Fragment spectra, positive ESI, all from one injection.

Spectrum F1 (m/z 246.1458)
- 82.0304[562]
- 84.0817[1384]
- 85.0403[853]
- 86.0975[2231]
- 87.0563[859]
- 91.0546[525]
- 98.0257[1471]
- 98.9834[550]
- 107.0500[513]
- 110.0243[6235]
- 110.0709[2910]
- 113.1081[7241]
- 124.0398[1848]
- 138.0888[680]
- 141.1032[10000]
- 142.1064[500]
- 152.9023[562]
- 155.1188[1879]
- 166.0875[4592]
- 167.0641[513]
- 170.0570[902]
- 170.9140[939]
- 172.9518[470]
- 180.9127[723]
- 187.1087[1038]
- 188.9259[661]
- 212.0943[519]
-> Tentatively Asn-Leu, CC(C)CC(NC(=O)C(N)CC(N)=O)C(=O)O or a related isomer (C10H19N3O4, [M+H]+). Likely class: Carboxylic acids and derivatives. Retention 50 s.
Ranked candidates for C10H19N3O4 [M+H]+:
  0.63 Asn-Leu, CC(C)CC(NC(=O)C(N)CC(N)=O)C(=O)O
  0.04 Asparaginyl-Isoleucine, CCC(C)C(NC(=O)C(N)CC(N)=O)C(=O)O
  0.33 other
Assigned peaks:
  187.1087 = C8H15N2O3+ loss of C2H5NO
  166.0875 = C9H12NO2+ loss of CH8N2O2
  155.1188 = C8H15N2O+ loss of C2H5NO3
  141.1032 = C7H13N2O+ loss of C3H7NO3
  138.0888 = C3H12N3O3+ loss of C7H8O
  124.0398 = C6H6NO2+ loss of C4H14N2O2
  113.1081 = C6H13N2+ loss of C4H7NO4
  110.0709 = C5H8N3+ loss of C5H12O4
  110.0243 = C5H4NO2+ loss of C5H16N2O2
  107.0500 = C7H7O+ loss of C3H13N3O3
  98.0257 = C4H4NO2+ loss of C6H16N2O2
  91.0546 = C7H7+ loss of C3H13N3O4
  87.0563 = C3H7N2O+ loss of C7H13NO3
  86.0975 = C5H12N+ loss of C5H8N2O4
  85.0403 = C3H5N2O+ loss of C7H15NO3
  84.0817 = C5H10N+ loss of C5H10N2O4
  82.0304 = C4H4NO+ loss of C6H16N2O3

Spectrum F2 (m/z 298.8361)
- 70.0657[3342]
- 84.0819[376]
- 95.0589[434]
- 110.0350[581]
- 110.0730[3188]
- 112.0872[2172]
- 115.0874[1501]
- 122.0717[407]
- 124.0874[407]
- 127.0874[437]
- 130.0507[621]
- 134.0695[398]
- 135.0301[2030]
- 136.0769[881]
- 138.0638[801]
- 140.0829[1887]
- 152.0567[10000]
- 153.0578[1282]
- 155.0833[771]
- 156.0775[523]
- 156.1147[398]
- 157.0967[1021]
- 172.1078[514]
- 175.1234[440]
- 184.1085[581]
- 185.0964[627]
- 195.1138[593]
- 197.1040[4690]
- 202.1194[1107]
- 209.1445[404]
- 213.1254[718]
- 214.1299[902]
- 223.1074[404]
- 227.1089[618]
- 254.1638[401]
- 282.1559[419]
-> Fragments with one fitting formula: 70.0657 C4H8N+. Possible markers: 70.0657 (proline immonium). No formula scored well. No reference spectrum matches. Retention 53 s.

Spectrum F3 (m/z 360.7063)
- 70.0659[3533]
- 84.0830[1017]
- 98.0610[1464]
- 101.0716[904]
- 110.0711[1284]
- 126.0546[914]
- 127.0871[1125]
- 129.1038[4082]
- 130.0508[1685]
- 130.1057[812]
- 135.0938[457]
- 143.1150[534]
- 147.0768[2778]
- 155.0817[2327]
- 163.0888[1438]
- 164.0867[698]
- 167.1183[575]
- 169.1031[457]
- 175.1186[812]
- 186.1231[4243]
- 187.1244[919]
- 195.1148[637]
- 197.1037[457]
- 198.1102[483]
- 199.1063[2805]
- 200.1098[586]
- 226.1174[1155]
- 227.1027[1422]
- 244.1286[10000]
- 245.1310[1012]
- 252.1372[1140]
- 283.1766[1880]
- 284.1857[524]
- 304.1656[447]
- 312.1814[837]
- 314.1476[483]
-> Fragments with one fitting formula: 101.0716 C4H9N2O+, 70.0659 C4H8N+. Possible markers: 70.0659 (proline immonium). No formula scored well. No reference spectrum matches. Retention 53 s.

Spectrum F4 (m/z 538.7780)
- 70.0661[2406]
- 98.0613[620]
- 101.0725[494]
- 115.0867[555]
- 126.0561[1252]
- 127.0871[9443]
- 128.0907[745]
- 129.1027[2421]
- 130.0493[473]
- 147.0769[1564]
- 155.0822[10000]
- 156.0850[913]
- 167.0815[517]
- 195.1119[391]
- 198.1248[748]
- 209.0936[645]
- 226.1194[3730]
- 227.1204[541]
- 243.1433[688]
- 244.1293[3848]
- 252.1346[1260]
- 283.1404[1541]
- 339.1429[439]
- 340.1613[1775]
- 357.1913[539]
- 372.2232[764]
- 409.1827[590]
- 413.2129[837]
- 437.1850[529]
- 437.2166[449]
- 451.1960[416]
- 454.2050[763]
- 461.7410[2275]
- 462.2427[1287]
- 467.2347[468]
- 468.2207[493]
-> Fragments with one fitting formula: 115.0867 C5H11N2O+, 70.0661 C4H8N+. Possible markers: 70.0661 (proline immonium). No formula scored well. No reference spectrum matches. Retention 54 s.

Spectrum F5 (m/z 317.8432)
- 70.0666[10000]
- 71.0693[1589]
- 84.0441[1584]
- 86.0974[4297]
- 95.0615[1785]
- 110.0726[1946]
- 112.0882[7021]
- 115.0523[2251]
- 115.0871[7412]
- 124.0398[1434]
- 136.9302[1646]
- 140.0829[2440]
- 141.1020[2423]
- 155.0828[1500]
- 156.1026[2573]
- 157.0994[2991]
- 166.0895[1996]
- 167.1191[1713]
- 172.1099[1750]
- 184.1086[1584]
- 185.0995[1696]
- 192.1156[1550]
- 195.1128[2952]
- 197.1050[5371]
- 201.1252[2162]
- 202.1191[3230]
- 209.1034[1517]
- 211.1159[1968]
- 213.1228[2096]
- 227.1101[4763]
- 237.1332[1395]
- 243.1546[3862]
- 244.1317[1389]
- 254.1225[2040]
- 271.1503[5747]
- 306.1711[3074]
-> Fragments with one fitting formula: 115.0871 C5H11N2O+, 95.0615 C5H7N2+, 86.0974 C5H12N+, 70.0666 C4H8N+. Possible markers: 86.0974 (leucine or isoleucine immonium), 70.0666 (proline immonium). No formula scored well. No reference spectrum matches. Retention 60 s.

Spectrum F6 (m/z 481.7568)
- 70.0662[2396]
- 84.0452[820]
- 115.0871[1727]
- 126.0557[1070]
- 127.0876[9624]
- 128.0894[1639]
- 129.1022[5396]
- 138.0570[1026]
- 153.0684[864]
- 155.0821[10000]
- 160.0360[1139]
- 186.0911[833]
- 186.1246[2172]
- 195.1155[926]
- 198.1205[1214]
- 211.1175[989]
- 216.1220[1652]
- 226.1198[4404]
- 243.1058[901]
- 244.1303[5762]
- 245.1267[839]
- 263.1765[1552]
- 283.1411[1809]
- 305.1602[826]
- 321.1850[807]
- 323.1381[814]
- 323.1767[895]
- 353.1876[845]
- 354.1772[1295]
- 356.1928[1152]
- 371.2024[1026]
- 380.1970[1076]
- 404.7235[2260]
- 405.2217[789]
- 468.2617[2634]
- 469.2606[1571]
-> Fragments with one fitting formula: 115.0871 C5H11N2O+, 84.0452 C4H6NO+, 70.0662 C4H8N+. Possible markers: 70.0662 (proline immonium). No formula scored well. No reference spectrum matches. Retention 60 s.

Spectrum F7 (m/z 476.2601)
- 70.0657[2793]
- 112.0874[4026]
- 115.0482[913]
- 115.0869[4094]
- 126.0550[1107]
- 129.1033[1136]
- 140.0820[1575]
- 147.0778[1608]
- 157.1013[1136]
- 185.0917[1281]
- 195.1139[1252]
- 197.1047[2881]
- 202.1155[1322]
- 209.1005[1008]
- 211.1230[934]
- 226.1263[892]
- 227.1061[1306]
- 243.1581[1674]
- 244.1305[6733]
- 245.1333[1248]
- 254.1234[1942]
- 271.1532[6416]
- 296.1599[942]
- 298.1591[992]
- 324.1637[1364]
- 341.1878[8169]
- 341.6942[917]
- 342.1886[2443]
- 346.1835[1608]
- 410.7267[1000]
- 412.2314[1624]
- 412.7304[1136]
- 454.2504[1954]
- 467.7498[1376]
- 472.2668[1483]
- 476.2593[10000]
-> Fragments with one fitting formula: 115.0869 C5H11N2O+, 70.0657 C4H8N+. Possible markers: 70.0657 (proline immonium). No formula scored well. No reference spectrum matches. Retention 61 s.

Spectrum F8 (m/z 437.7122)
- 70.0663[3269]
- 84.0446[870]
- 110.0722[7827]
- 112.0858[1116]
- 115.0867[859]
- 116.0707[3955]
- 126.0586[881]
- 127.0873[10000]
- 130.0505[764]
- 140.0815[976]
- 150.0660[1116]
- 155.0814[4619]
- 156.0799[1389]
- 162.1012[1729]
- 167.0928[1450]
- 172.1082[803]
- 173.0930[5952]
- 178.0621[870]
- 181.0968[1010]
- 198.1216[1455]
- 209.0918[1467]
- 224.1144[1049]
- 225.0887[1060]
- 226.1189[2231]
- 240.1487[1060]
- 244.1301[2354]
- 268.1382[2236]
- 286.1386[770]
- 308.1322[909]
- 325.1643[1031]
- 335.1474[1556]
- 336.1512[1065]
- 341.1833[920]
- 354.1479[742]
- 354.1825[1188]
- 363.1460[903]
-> Fragments with one fitting formula: 116.0707 C5H10NO2+, 115.0867 C5H11N2O+, 70.0663 C4H8N+. Possible markers: 70.0663 (proline immonium). No formula scored well. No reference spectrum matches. Retention 68 s.

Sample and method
Species: Homo sapiens
Instrument: maXis
Time: time point 4
Extract: methanol
Material: saliva
Title: SEED - Saliva Metabolomics
Tags: SEED, Saliva
